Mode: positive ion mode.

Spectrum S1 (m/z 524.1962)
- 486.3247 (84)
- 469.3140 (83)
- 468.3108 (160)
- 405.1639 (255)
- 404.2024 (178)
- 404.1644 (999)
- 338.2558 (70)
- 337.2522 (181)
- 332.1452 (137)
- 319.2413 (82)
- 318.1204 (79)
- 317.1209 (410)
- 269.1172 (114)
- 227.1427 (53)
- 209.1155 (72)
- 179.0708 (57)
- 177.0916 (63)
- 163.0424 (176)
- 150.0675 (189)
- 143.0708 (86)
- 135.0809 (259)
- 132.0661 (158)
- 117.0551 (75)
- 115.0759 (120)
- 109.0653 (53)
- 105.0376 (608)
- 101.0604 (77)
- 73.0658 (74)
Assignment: By mass alone: 132.0661 C5H10NO3+, 117.0551 C5H9O3+, 73.0658 C4H9O+. RT 408 s.

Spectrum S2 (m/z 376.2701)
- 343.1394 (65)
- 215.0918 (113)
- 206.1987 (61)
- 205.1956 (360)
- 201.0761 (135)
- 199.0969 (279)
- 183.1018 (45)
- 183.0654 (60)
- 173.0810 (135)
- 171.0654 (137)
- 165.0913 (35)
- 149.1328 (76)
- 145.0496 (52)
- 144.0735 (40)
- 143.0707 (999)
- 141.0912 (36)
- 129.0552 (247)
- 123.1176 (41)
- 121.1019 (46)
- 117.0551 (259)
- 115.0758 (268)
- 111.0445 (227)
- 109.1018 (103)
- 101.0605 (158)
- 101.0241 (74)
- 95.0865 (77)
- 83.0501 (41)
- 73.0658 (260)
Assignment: Ranked ion formulas (unconfirmed): C19H38NO6+ 0.69. If C19H38NO6+: main product ions: 205.1956 C15H25+, 201.0761 C9H13O5+, 199.0969 C10H15O4+, 183.1018 C10H15O3+, 183.0654 C9H11O4+, 173.0810 C8H13O4+, 171.0654 C8H11O4+, 149.1328 C11H17+, 145.0496 C6H9O4+, 129.0552 C6H9O3+, 123.1176 C9H15+, 121.1019 C9H13+, 117.0551 C5H9O3+, 115.0758 C6H11O2+, 111.0445 C6H7O2+, 109.1018 C8H13+, 101.0605 C5H9O2+, 101.0241 C4H5O3+, 95.0865 C7H11+, 83.0501 C5H7O+, 73.0658 C4H9O+. RT 409 s.

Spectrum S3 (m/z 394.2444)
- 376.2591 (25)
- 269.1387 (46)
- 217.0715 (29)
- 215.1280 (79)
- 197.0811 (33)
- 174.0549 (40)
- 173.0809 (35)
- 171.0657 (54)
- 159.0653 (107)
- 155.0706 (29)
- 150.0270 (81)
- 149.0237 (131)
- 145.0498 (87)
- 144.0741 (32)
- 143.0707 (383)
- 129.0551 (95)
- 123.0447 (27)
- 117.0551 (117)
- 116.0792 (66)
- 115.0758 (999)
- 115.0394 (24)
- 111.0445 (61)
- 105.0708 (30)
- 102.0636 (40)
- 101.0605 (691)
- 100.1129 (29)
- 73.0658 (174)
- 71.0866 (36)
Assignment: Ranked ion formulas (unconfirmed): C18H36NO8+ 0.63. If right, neutral C18H32O8, [M+NH4]+. If C18H36NO8+: peaks explained: 215.1280 C11H19O4+, 171.0657 C8H11O4+, 159.0653 C7H11O4+, 149.0237 C8H5O3+, 145.0498 C6H9O4+, 129.0551 C6H9O3+, 117.0551 C5H9O3+, 115.0758 C6H11O2+, 111.0445 C6H7O2+, 101.0605 C5H9O2+, 73.0658 C4H9O+. RT 410 s.

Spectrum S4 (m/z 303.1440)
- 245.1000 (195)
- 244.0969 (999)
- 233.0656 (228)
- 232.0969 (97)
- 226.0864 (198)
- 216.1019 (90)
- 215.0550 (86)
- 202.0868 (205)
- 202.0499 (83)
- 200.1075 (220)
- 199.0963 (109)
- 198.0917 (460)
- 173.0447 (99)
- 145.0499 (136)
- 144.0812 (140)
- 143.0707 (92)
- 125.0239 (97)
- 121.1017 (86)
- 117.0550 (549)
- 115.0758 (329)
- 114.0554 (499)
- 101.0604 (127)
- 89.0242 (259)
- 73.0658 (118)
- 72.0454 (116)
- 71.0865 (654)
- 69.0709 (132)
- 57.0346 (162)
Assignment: Tentative composition C14H23O7+. This scan alone may not settle the call. RT 412 s.

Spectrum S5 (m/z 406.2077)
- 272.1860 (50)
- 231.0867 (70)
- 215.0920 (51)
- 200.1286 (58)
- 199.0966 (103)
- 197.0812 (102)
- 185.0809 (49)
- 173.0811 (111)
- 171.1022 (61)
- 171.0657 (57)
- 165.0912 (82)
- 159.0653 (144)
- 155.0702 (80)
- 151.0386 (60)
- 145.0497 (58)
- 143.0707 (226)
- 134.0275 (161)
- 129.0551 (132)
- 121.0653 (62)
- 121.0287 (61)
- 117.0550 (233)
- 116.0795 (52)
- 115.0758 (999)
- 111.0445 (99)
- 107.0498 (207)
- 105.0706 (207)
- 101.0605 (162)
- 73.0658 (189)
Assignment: Ranked ion formulas (unconfirmed): C18H32NO9+ 0.66; C19H36NO4S2+ 0.11. If right, neutral C18H28O9, [M+NH4]+. If C18H32NO9+: fragments: 272.1860 C14H26NO4+, 231.0867 C10H15O6+, 215.0920 C10H15O5+, 200.1286 C10H18NO3+, 199.0966 C10H15O4+, 197.0812 C10H13O4+, 185.0809 C9H13O4+, 173.0811 C8H13O4+, 171.1022 C9H15O3+, 171.0657 C8H11O4+, 165.0912 C10H13O2+, 159.0653 C7H11O4+, 155.0702 C8H11O3+, 151.0386 C8H7O3+, 145.0497 C6H9O4+, 129.0551 C6H9O3+, 121.0653 C8H9O+, 121.0287 C7H5O2+, 117.0550 C5H9O3+, 115.0758 C6H11O2+, 111.0445 C6H7O2+, 107.0498 C7H7O+, 105.0706 C8H9+, 101.0605 C5H9O2+, 73.0658 C4H9O+. RT 412 s.

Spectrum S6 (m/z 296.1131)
- 224.0557 (130) C10H10NO5+ (loss of C4H8O)
- 224.0371 (71)
- 207.1021 (58) C12H15O3+ (loss of C2H3NO3)
- 197.1177 (144) C11H17O3+ (loss of C3HNO3)
- 183.0630 (67)
- 181.0861 (116) C10H13O3+
- 154.0496 (89) C7H8NO3+
- 145.0506 (53) C6H9O4+
- 143.0707 (282)
- 141.0914 (76) C8H13O2+
- 139.0759 (119) C8H11O2+
- 138.0915 (51) C8H12NO+
- 137.0473 (61)
- 136.0759 (75) C8H10NO+
- 136.0397 (197) C7H6NO2+
- 135.0810 (83) C9H11O+
- 125.0602 (142) C7H9O2+
- 121.0289 (241) C7H5O2+
- 117.0550 (61) C5H9O3+
- 115.0758 (150) C6H11O2+
- 109.0484 (71)
- 108.0450 (999) C6H6NO+
- 105.0707 (68) C8H9+
- 101.0604 (310) C5H9O2+
- 91.0550 (100) C7H7+
- 83.0500 (139) C5H7O+
- 73.0658 (546) C4H9O+
- 55.0553 (66) C4H7+
Assignment: Ion C14H18NO6+, likely [M+H]+ of C14H17NO6; structure open. Estimated probability 0.88. RT 412 s.

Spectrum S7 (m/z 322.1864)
- 287.1488 (54) C14H23O6+ (loss of H2O + NH3)
- 251.0199 (71)
- 250.0168 (510)
- 247.0940 (28)
- 232.0060 (43)
- 222.0219 (77)
- 201.0759 (34)
- 187.0975 (41) C9H15O4+
- 173.0818 (30)
- 145.0862 (67) C7H13O3+
- 145.0497 (27)
- 144.0737 (49)
- 143.1067 (34)
- 143.0706 (408)
- 129.0554 (31)
- 122.0685 (31)
- 121.0652 (337) C8H9O+
- 121.0288 (41) C7H5O2+
- 117.0550 (95) C5H9O3+
- 116.0791 (73)
- 115.0757 (999) C6H11O2+
- 115.0396 (39)
- 105.0705 (222) C8H9+
- 102.0636 (28)
- 101.0604 (597) C5H9O2+
- 101.0240 (32)
- 73.0658 (480) C4H9O+
- 71.0865 (46) C5H11+
Assignment: Ion C14H28NO7+, likely [M+NH4]+ of C14H24O7; structure open. Estimated probability 0.72. RT 414 s.

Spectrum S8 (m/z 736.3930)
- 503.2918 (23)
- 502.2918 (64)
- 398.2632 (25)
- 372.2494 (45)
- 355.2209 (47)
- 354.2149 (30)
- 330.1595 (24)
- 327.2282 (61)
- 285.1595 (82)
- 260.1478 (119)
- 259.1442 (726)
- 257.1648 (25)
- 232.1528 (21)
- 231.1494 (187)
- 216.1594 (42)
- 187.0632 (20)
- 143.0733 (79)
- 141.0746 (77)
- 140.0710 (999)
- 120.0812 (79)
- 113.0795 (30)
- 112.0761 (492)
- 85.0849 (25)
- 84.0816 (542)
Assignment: By mass alone: 120.0812 C8H10N+, 84.0816 C5H10N+. RT 414 s.

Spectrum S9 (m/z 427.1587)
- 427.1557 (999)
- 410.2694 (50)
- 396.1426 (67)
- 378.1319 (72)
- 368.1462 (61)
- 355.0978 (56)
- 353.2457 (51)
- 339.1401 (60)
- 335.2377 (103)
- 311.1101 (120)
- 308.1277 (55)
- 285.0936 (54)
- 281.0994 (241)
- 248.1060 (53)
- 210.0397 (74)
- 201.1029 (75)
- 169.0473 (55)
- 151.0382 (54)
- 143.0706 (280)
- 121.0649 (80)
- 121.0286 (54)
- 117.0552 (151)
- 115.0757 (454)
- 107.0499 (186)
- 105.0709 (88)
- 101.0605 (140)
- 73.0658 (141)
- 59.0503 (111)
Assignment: By mass alone: 117.0552 C5H9O3+, 107.0499 C7H7O+, 105.0709 C8H9+, 101.0605 C5H9O2+, 73.0658 C4H9O+, 59.0503 C3H7O+. RT 415 s.

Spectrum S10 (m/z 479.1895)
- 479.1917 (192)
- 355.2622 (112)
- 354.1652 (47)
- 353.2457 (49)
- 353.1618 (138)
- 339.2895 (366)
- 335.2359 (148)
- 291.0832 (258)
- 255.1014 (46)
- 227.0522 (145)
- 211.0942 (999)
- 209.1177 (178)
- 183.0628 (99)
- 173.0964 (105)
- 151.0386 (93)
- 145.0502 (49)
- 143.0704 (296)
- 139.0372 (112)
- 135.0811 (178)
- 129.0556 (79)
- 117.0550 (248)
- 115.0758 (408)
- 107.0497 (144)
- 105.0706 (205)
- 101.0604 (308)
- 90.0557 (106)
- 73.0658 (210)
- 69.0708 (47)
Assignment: By mass alone: 129.0556 C6H9O3+, 117.0550 C5H9O3+, 105.0706 C8H9+, 90.0557 C3H8NO2+, 73.0658 C4H9O+. RT 416 s.

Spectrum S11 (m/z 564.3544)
- 562.3289 (261)
- 505.3343 (68)
- 504.3325 (210) C29H46NO6+ (loss of C2H4O2)
- 487.3225 (147)
- 486.3199 (266) C26H46O8+•
- 469.3133 (249)
- 468.3097 (789)
- 412.2848 (73) C26H38NO3+
- 338.2548 (299)
- 337.2528 (922) C24H33O+
- 335.2362 (193)
- 320.2459 (73)
- 319.2421 (423)
- 295.2068 (68) C21H27O+
- 227.1434 (226) C16H19O+
- 213.1634 (68) C16H21+
- 209.1332 (250) C16H17+
- 199.1488 (77) C15H19+
- 143.0711 (77)
- 132.0659 (999) C5H10NO3+
- 127.0757 (67) C7H11O2+
- 117.0549 (338) C5H9O3+
- 115.0757 (225) C6H11O2+
- 107.0498 (126) C7H7O+
- 101.0603 (210) C5H9O2+
- 89.0603 (209)
- 85.0656 (66) C5H9O+
- 73.0657 (167) C4H9O+
Assignment: Tentative composition C31H50NO8+. Estimated probability 0.51. RT 416 s.

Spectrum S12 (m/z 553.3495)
- 430.2943 (95)
- 429.2826 (46)
- 428.2770 (42)
- 413.2882 (336)
- 412.2846 (999) C26H38NO3+
- 405.2420 (67)
- 387.2325 (47)
- 338.2565 (134)
- 337.2527 (596)
- 336.2413 (86)
- 335.2376 (180)
- 320.2459 (66)
- 319.2425 (216)
- 227.1788 (26)
- 227.1432 (137) C16H19O+
- 227.0836 (47) C13H11N2O2+
- 213.1637 (82) C16H21+
- 209.1327 (114) C16H17+
- 207.1018 (78) C12H15O3+
- 158.0818 (154) C7H12NO3+
- 143.0706 (66)
- 129.0552 (60) C6H9O3+
- 117.0548 (64) C5H9O3+
- 115.0757 (156) C6H11O2+
- 107.0496 (47) C7H7O+
- 101.0606 (89) C5H9O2+
- 76.0403 (130) C2H6NO2+
- 73.0657 (62) C4H9O+
Assignment: Tentative composition C29H49N2O8+. Estimated probability 0.56. RT 417 s.

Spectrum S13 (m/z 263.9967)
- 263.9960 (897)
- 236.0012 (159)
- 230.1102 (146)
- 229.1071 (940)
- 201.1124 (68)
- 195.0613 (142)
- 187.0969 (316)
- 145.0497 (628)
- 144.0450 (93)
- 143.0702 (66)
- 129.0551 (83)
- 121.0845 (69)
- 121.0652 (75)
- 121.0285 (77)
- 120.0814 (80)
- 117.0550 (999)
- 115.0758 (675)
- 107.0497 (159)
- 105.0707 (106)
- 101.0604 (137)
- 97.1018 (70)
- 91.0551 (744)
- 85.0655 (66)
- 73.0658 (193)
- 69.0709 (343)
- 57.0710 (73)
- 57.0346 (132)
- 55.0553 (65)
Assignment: By mass alone: 57.0710 C4H9+, 57.0346 C3H5O+, 55.0553 C4H7+. RT 417 s.

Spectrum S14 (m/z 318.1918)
- 256.1904 (45) C14H26NO3+ (loss of CH2O3)
- 207.1012 (39)
- 185.0820 (34)
- 171.1016 (70) C9H15O3+
- 165.0908 (56) C10H13O2+
- 164.0830 (56)
- 157.0857 (44) C8H13O3+
- 153.1274 (66) C10H17O+
- 143.1066 (61) C8H15O2+
- 143.0706 (999)
- 135.1171 (47) C10H15+
- 129.0551 (124) C6H9O3+
- 121.0293 (36)
- 117.0551 (132) C5H9O3+
- 116.0795 (36)
- 115.0757 (515) C6H11O2+
- 115.0398 (33)
- 111.0445 (58) C6H7O2+
- 105.0707 (71) C8H9+
- 101.0604 (310) C5H9O2+
- 99.0449 (37)
- 97.1020 (70) C7H13+
- 95.0864 (36)
- 73.0658 (323) C4H9O+
- 71.0867 (35)
- 71.0501 (52) C4H7O+
- 69.0711 (40) C5H9+
- 55.0554 (55) C4H7+
Assignment: Ion C15H28NO6+, likely [M+NH4]+ of C15H24O6; structure open. Estimated probability 0.74. RT 417 s.

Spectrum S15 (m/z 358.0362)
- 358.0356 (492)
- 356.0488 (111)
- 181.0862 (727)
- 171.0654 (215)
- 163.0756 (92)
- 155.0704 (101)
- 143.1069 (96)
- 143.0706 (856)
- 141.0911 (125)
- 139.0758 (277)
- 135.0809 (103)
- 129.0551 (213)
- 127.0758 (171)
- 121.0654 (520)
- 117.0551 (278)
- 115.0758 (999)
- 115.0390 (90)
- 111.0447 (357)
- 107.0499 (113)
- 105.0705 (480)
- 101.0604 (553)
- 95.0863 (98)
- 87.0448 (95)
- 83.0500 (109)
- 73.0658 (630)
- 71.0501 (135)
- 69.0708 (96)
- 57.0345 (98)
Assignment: By mass alone: 117.0551 C5H9O3+, 115.0390 C5H7O3+, 107.0499 C7H7O+, 105.0705 C8H9+, 101.0604 C5H9O2+, 95.0863 C7H11+, 87.0448 C4H7O2+, 83.0500 C5H7O+, 73.0658 C4H9O+, 71.0501 C4H7O+, 69.0708 C5H9+, 57.0345 C3H5O+. Ranked ion formulas (unconfirmed): C15H13NNaO6S+ 0.09. RT 418 s.

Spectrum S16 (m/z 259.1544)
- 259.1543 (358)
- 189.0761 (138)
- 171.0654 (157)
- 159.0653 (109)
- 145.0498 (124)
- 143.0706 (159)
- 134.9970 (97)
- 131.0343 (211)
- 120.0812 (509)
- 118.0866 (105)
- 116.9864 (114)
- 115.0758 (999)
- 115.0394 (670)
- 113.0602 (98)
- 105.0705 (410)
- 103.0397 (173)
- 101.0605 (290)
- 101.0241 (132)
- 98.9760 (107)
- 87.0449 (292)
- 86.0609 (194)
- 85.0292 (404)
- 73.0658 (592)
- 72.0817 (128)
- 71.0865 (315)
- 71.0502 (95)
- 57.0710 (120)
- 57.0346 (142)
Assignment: By mass alone: 120.0812 C8H10N+, 115.0394 C5H7O3+, 103.0397 C4H7O3+, 101.0605 C5H9O2+, 101.0241 C4H5O3+, 87.0449 C4H7O2+, 86.0609 C4H8NO+, 85.0292 C4H5O2+, 73.0658 C4H9O+, 72.0817 C4H10N+, 71.0865 C5H11+, 71.0502 C4H7O+, 57.0710 C4H9+, 57.0346 C3H5O+. RT 419 s.

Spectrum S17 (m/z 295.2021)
- 250.1438 (62) C14H20NO3+ (loss of C2H7N)
- 181.0864 (59) C10H13O3+
- 171.1016 (38)
- 169.0478 (30)
- 163.0756 (31)
- 152.1069 (40) C9H14NO+
- 143.0705 (149)
- 139.0756 (65) C8H11O2+
- 136.0758 (30)
- 136.0397 (31)
- 135.0807 (40) C9H11O+
- 129.0913 (29)
- 128.0711 (130) C6H10NO2+
- 121.0290 (46) C7H5O2+
- 117.0550 (89) C5H9O3+
- 115.0758 (65) C6H11O2+
- 113.0604 (28)
- 109.0652 (87) C7H9O+
- 108.0450 (104) C6H6NO+
- 106.0738 (176)
- 105.0705 (999) C8H9+
- 101.0605 (72) C5H9O2+
- 95.0865 (32)
- 87.0640 (33)
- 86.0972 (42) C5H12N+
- 86.0609 (773) C4H8NO+
- 81.0707 (37)
- 73.0658 (101) C4H9O+
Assignment: Ion C16H27N2O3+, likely [M+NH4]+ of C16H23NO3; structure open. Estimated probability 0.84. RT 421 s.

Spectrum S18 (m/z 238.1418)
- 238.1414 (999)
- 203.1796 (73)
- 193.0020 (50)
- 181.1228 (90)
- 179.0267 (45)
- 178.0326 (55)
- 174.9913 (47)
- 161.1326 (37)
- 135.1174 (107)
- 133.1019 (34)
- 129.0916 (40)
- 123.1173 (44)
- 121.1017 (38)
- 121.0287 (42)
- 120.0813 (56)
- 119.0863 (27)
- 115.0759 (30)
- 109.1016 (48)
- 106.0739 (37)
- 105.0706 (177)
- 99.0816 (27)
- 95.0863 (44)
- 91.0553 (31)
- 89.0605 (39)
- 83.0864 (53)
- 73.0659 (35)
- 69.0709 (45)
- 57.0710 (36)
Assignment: By mass alone: 123.1173 C9H15+, 109.1016 C8H13+, 99.0816 C6H11O+, 95.0863 C7H11+, 89.0605 C4H9O2+, 83.0864 C6H11+, 73.0659 C4H9O+, 69.0709 C5H9+, 57.0710 C4H9+. RT 421 s.

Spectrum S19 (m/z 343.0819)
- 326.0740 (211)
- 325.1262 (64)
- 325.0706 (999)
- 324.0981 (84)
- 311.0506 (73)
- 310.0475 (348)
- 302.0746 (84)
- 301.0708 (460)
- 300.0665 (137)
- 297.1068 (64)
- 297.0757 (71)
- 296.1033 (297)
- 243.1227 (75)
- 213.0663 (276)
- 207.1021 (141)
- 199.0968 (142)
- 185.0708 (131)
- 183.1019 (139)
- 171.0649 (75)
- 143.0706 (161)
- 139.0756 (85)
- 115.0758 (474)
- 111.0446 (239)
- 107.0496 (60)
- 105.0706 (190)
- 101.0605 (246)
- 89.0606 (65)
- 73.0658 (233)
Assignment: Tentative composition C18H15O7+. RT 422 s.

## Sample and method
Sample origin: Fusarium fujikuroi
Instrument: Q Exactive
Sample metadata: material: culture extract; treatment: conditioned medium of R. solanacearum ΔrmyA mutant (no ralsolamycin); medium: high-nitrogen ICI medium (60 mM NH4NO3)
Project: Fusarium
